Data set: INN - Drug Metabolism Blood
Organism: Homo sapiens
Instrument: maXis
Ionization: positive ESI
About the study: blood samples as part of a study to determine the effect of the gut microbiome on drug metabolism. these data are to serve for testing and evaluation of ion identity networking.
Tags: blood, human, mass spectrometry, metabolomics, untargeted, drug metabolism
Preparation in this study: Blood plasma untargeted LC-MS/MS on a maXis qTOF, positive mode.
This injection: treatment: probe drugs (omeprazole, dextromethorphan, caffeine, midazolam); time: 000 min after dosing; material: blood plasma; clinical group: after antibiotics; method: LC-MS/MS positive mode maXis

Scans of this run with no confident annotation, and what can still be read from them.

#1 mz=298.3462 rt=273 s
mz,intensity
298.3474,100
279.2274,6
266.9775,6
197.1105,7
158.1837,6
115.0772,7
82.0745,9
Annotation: Best ion formula, uncertain: C20H44N+. This scan alone may not settle the call.

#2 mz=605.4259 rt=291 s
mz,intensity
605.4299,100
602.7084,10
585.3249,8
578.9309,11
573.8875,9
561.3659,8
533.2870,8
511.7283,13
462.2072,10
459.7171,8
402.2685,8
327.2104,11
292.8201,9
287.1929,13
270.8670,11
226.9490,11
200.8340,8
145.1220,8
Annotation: Best ion formula, uncertain: C30H62NaO10+. This ion alone may not settle the call.

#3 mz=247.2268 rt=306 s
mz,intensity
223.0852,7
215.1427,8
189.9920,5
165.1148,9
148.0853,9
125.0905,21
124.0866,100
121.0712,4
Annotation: Best ion formula, uncertain: C14H31O3+. This ion alone may not settle the call. Some main peaks are unassigned, so the spectrum may be mixed.

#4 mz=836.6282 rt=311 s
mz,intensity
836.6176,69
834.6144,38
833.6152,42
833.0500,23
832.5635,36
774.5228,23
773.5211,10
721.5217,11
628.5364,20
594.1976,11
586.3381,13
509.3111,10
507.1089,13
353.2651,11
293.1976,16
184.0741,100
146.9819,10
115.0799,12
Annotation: Best ion formula, uncertain: C47H92KNO6P+. This ion alone may not settle the call.

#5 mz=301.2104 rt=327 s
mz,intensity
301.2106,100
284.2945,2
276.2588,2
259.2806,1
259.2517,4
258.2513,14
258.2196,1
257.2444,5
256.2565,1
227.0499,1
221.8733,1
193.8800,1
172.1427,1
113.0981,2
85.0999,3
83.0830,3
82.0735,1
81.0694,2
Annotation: Low-mass fragments fit 85.0999 C6H13+. Formula: undetermined. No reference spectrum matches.

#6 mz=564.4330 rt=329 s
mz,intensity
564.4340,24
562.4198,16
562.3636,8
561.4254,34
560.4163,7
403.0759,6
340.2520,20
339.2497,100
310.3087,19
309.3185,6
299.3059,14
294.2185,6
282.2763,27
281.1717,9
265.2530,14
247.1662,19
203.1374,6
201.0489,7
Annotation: Best ion formula, uncertain: C32H60NaO6+. What was isolated is the M+1 isotope of that ion. Estimated probability 0.59.

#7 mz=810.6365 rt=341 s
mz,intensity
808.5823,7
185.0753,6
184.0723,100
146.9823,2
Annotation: Best ion formula, uncertain: C47H89NO7P+.
Annotated peaks: 184.0723 C5H15NO4P+

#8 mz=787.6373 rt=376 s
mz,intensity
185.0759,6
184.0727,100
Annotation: Best ion formula, uncertain: C45H89NO7P+.

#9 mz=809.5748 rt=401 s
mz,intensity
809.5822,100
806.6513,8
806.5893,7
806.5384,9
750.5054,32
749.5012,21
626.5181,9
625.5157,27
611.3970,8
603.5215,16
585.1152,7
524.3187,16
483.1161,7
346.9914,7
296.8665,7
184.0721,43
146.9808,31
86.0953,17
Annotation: Neutral losses: C3H9N to 750.5054. Low-mass fragments fit 86.0953 C5H12N+. Formula: undetermined. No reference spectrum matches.

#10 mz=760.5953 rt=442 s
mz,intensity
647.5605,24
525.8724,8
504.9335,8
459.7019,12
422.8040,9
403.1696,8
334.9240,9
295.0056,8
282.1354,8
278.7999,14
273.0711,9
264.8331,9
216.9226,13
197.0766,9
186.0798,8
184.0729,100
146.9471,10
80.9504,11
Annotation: Likely the lipid PC 34:1 (C42H82NO8P, [M+H]+). This scan alone may not settle the call. Estimated probability 0.77.
Annotated peaks: 146.9471 C3O5P+ | 184.0729 C5H15NO4P+ | 282.1354 C14H20NO5+ | 647.5605 C41H75O5+ (CH8NO3P lost)
